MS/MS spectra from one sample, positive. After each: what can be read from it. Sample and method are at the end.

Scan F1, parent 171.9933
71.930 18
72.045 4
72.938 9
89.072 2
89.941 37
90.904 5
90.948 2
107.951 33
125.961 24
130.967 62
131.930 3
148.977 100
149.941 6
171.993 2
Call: Likely inorganic or metal-containing ion. (p = 0.80). tR 16.6 min.

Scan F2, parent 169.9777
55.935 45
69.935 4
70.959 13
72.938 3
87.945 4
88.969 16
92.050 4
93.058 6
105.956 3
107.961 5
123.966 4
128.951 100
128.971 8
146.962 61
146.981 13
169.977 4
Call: Likely inorganic or metal-containing ion. (p = 0.80). tR 16.6 min.

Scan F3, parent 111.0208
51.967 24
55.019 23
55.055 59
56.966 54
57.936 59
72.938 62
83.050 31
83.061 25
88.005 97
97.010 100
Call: Likely inorganic or metal-containing ion. A better scan would help confirm this. (p = 0.71). tR 16.7 min.

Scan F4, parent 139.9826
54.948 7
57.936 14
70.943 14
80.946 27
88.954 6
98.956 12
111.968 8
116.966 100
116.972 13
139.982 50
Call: Likely inorganic or metal-containing ion. (p = 0.80). tR 16.7 min.

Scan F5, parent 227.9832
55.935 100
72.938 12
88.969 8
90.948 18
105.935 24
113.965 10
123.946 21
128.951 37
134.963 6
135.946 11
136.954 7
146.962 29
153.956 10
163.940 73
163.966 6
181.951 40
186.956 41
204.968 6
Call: Likely inorganic or metal-containing ion. (p = 0.80). tR 16.7 min.

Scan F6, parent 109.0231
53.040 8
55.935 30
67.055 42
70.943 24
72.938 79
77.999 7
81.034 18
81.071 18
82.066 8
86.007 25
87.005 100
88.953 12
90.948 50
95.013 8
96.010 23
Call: No confident match or formula. tR 16.7 min.

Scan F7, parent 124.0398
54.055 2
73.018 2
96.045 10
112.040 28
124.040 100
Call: Tentative composition C6H6NO2+. (p = 0.66). tR 16.7 min.
Fragment ions: 124.040: precursor; 96.045: C5H6NO+ (CO lost)

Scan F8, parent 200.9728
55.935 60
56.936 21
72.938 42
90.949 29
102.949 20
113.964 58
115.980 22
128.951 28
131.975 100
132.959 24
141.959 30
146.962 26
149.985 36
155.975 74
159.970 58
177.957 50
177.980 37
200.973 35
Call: Likely inorganic or metal-containing ion. (p = 0.80). tR 16.7 min.

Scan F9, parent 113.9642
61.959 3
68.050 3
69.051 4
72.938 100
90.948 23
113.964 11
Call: Probably not a sample metabolite as such: iron adduct ion, FeC2H4NO+. A better scan would help confirm this. (p = 0.95). tR 16.7 min.

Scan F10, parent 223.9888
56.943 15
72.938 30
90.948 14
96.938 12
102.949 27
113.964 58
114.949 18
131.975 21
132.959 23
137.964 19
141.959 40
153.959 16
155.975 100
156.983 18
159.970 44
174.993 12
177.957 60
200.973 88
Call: Likely inorganic or metal-containing ion. (p = 0.80). tR 16.7 min.

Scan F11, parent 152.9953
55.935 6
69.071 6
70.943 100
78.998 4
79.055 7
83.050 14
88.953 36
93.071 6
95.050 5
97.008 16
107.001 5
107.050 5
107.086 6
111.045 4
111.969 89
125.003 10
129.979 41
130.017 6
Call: No annotation. tR 16.7 min.

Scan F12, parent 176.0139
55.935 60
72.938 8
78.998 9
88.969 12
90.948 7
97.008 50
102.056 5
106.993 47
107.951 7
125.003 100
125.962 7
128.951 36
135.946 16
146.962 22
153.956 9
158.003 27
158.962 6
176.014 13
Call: Mass differences fit H2O to 158.003. tR 16.7 min.

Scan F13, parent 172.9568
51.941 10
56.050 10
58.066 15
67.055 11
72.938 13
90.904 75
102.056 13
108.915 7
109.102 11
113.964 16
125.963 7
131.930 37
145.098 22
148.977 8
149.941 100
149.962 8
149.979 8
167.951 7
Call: Likely inorganic or metal-containing ion. (p = 0.80). tR 16.7 min.

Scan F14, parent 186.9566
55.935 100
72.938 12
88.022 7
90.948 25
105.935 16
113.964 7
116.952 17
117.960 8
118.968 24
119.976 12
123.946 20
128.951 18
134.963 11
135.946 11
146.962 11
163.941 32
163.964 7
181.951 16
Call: Likely inorganic or metal-containing ion. (p = 0.80). tR 16.7 min.

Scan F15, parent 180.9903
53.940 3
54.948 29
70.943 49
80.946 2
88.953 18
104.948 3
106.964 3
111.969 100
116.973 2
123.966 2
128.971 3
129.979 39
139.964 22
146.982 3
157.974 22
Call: Likely inorganic or metal-containing ion. (p = 0.80). tR 16.7 min.

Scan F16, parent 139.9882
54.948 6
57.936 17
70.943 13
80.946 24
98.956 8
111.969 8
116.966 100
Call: Likely inorganic or metal-containing ion. (p = 0.80). tR 16.7 min.

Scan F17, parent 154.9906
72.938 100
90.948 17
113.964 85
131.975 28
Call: Likely inorganic or metal-containing ion. (p = 0.80). tR 16.7 min.

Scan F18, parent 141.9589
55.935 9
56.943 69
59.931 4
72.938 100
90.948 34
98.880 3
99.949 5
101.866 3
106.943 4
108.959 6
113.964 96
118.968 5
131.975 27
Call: Likely inorganic or metal-containing ion. (p = 0.80). tR 16.7 min.

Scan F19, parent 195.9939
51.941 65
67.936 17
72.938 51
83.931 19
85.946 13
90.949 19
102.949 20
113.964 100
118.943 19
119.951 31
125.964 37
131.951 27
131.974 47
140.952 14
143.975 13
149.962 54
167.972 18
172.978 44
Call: Likely inorganic or metal-containing ion. (p = 0.80). tR 16.7 min.

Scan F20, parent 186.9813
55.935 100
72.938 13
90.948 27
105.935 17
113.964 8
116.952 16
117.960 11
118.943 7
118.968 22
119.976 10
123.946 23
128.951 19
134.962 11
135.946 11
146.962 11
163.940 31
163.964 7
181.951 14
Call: Likely inorganic or metal-containing ion. (p = 0.80). tR 16.7 min.

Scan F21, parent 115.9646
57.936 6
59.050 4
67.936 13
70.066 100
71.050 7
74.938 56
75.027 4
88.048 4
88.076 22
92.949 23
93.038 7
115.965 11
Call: Unassigned. tR 16.7 min.

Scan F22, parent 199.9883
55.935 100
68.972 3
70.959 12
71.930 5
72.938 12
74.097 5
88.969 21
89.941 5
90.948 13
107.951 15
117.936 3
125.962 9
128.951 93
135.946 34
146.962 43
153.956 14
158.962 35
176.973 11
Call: Likely inorganic or metal-containing ion. (p = 0.80). tR 16.7 min.

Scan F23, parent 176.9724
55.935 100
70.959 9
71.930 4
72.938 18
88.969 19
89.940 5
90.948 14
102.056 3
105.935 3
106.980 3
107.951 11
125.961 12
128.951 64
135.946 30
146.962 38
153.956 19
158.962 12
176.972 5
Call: Likely inorganic or metal-containing ion. (p = 0.80). tR 16.7 min.

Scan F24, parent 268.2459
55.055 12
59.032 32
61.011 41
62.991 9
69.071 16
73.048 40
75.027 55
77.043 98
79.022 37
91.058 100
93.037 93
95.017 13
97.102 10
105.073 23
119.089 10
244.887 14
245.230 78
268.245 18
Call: No confident match or formula. tR 16.7 min.

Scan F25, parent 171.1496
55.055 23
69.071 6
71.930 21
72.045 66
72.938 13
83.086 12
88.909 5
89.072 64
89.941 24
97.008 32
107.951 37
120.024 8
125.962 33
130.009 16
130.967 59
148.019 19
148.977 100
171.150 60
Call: Tentative composition C9H19N2O+. Some main peaks are unassigned, so the spectrum may be mixed. tR 16.7 min.

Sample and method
Organism: Mus musculus domesticus
Mass spectrometer: Q Exactive
Material: serum
Data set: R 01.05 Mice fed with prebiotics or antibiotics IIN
